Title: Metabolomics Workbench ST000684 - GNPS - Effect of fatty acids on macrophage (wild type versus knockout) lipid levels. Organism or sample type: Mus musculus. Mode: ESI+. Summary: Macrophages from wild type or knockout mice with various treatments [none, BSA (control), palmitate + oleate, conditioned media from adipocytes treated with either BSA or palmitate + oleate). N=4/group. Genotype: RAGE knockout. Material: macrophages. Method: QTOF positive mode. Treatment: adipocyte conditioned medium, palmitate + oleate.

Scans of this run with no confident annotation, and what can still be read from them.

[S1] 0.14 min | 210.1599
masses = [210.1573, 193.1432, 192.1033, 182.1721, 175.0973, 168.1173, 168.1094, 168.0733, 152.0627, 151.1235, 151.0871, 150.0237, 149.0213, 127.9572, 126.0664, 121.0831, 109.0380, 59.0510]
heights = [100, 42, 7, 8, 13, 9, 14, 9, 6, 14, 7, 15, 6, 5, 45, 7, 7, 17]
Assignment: Mass differences fit C3H9N to 151.0871. By mass alone: 151.1235 C9H15N2+. Formula: undetermined. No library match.

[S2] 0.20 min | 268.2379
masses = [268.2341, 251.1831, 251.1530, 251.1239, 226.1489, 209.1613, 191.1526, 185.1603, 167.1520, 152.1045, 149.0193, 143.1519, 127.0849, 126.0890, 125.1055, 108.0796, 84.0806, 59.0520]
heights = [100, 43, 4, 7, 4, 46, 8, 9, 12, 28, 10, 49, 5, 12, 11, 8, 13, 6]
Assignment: By mass alone: 84.0806 C5H10N+. Formula: undetermined. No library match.

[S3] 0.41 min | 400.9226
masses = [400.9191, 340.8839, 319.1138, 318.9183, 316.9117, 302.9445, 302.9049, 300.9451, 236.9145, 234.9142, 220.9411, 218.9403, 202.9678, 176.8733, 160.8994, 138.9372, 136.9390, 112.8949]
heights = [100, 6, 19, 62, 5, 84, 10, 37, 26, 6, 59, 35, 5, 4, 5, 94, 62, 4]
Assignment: Likely inorganic or metal-containing ion. Confidence 0.80.
